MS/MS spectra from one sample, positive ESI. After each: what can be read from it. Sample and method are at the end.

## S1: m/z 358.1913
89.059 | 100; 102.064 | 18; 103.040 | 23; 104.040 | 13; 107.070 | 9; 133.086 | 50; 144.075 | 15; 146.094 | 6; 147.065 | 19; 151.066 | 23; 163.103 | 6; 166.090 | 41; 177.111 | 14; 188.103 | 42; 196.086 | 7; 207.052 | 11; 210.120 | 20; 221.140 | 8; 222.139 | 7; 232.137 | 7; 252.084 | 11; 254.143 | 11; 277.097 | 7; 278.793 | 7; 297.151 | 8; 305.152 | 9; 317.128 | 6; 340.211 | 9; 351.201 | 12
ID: Likely magnesium adduct ion: MgC10H30N4O8+. It comes off at 187 s.

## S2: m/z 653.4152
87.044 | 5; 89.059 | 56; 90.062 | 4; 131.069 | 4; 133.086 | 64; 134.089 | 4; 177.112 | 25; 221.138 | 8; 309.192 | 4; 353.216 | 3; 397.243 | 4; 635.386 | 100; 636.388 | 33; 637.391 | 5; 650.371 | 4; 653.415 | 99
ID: Low-mass fragments fit 89.059 C4H9O2+. It comes off at 182 s.

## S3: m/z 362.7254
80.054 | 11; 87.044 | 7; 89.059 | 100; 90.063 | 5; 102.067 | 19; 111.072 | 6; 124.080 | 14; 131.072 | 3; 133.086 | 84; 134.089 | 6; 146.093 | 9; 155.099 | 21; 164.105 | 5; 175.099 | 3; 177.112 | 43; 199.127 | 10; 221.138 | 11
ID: Low-mass fragments fit 89.059 C4H9O2+, 87.044 C4H7O2+. It comes off at 189 s.

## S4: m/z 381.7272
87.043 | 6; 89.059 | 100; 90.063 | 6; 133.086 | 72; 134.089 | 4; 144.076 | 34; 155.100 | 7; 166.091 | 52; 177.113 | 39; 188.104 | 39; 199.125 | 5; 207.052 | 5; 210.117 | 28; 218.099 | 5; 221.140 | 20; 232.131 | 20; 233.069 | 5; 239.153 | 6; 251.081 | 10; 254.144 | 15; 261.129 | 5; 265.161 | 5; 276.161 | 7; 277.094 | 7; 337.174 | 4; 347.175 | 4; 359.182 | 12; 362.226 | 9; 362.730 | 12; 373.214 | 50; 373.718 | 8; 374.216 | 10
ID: Low-mass fragments fit 144.076 C5H10N3O2+, 89.059 C4H9O2+, 87.043 C4H7O2+. It comes off at 189 s.

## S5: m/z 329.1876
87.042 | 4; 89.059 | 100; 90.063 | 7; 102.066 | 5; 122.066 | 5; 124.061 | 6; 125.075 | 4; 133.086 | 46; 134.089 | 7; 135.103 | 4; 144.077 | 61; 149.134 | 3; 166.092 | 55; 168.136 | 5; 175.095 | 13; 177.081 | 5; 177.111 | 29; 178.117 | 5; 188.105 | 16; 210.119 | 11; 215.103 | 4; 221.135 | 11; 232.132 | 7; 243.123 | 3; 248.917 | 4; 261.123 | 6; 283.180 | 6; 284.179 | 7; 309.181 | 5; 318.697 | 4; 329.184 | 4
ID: Best ion formula, uncertain: C19H25N2O3+. This scan alone may not settle the call. It comes off at 183 s.
Assigned peaks: 188.105: C12H14NO+; 232.132: C14H18NO2+; 261.123: C14H17N2O3+; 283.180: C18H23N2O+; 329.184: C19H25N2O3+ precursor

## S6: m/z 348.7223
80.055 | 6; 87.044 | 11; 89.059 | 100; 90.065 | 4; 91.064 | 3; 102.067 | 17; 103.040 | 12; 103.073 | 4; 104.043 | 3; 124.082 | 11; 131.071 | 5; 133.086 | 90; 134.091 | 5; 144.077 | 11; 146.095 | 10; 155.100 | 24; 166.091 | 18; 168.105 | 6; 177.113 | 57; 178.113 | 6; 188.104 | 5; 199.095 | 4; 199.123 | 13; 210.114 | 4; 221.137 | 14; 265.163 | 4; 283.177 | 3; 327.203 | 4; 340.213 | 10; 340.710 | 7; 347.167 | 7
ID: Low-mass fragments fit 131.071 C6H11O3+, 103.040 C4H7O3+, 89.059 C4H9O2+, 87.044 C4H7O2+. It comes off at 186 s.

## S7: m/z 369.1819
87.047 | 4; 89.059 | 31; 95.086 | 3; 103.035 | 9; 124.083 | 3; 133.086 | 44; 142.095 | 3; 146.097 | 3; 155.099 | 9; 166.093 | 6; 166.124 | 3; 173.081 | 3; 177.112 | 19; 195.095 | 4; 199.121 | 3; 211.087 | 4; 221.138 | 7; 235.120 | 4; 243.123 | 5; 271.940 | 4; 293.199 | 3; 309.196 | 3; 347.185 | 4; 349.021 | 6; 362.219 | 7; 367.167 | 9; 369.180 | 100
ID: Likely formula C21H24N2O4 ([M+H]+, ion C21H25N2O4+). This scan alone may not settle the call. It comes off at 187 s.
Assigned peaks: 95.086: C7H11+; 146.097: C10H12N+; 173.081: C8H13O4+; 199.121: C13H15N2+; 211.087: C13H11N2O+; 243.123: C15H17NO2+•; 369.180: C21H25N2O4+ precursor

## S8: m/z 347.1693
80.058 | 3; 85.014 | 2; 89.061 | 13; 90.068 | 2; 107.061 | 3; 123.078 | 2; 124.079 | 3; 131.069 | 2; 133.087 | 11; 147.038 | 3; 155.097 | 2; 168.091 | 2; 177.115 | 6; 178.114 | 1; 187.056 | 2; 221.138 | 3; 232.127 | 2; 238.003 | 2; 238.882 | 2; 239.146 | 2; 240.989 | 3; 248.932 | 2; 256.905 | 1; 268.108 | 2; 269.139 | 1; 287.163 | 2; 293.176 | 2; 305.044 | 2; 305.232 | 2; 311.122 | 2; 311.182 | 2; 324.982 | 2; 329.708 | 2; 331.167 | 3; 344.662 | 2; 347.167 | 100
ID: Best ion formula, uncertain: C16H27O8+. This scan alone may not settle the call. It comes off at 184 s.

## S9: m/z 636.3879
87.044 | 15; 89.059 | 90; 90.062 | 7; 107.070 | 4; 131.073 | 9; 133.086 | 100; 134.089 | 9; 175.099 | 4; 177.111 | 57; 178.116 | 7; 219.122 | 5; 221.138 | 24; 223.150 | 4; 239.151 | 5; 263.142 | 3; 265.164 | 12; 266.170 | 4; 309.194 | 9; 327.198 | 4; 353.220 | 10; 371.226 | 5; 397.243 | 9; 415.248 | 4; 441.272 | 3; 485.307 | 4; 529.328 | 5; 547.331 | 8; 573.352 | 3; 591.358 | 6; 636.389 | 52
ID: Low-mass fragments fit 89.059 C4H9O2+, 87.044 C4H7O2+. It comes off at 183 s.

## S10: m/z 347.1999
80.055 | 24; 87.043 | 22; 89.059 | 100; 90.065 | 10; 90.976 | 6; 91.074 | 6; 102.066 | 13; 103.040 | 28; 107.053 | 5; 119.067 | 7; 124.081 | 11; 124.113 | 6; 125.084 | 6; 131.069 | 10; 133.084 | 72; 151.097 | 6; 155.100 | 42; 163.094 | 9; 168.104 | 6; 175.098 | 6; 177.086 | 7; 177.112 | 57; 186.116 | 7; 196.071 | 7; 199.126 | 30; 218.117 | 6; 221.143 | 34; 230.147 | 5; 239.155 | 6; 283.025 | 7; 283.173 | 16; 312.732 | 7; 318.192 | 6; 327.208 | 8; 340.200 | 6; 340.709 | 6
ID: Likely magnesium adduct ion: MgC18H31N2OS+. It comes off at 187 s.

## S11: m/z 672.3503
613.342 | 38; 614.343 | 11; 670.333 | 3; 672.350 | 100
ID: Best ion formula, uncertain: C38H51NNaO8+. It comes off at 183 s.
Assigned peaks: 613.342: C38H47NO6+•; 672.350: C38H51NNaO8+ precursor

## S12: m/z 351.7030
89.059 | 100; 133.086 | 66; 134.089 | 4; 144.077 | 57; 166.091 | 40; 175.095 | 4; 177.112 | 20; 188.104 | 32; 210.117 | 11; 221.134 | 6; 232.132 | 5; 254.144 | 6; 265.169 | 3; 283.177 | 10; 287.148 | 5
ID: Low-mass fragments fit 89.059 C4H9O2+. It comes off at 185 s.

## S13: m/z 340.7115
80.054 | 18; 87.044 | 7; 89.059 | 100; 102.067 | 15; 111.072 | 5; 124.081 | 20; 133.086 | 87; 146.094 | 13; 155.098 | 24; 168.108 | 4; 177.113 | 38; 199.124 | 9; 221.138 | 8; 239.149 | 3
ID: Low-mass fragments fit 89.059 C4H9O2+, 87.044 C4H7O2+. It comes off at 186 s.

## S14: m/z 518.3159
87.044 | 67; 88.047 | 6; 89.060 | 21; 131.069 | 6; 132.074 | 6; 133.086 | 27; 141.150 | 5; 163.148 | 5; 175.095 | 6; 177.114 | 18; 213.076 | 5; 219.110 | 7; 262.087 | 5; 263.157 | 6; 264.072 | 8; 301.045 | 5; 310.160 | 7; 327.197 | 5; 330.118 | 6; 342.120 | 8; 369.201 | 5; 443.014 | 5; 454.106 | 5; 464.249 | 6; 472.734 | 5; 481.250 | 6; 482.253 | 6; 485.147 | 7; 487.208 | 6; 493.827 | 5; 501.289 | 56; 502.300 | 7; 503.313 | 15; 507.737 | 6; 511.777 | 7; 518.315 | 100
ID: Best ion formula, uncertain: C22H48NO12+. This scan alone may not settle the call. It comes off at 186 s.
Assigned peaks: 87.044: C4H7O2+; 89.060: C4H9O2+; 131.069: C6H11O3+; 163.148: C12H19+; 175.095: C8H15O4+; 213.076: C10H13O5+; 264.072: C9H14NO8+; 501.289: C22H45O12+; 518.315: C22H48NO12+ precursor
Possible structures (probability): NOCCOCCOCCOCCOCCOCCOCCOCCOCCOCCOCCO as [M+H]+, p=0.09; CC(=O)OCCOCCOCCOCCOCCOCCOCCOCCOCCOCCO as [M+NH4]+ (in silico), p=0.03; other, p=0.88

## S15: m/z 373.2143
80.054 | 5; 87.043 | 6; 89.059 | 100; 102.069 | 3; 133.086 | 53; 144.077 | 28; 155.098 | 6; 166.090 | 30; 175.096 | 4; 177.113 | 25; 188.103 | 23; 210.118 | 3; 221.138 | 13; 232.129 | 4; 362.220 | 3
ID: Likely magnesium adduct ion: MgC11H33N4O8+. It comes off at 188 s.

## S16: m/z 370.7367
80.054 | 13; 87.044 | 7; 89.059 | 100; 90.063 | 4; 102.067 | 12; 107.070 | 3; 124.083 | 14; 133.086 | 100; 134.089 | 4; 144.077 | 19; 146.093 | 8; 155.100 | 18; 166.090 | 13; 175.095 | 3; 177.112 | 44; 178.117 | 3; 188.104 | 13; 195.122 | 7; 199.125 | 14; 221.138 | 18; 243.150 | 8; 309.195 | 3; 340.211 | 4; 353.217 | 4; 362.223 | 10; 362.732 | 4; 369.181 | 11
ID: Low-mass fragments fit 89.059 C4H9O2+, 87.044 C4H7O2+. It comes off at 188 s.

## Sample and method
Source: Homo sapiens
Mass spectrometer: maXis
Study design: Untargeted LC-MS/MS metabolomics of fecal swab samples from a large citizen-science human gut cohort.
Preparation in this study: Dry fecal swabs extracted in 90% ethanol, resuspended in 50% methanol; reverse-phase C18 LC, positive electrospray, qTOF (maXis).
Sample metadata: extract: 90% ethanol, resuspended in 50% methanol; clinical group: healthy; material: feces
Project: AmericanGut3K dataset
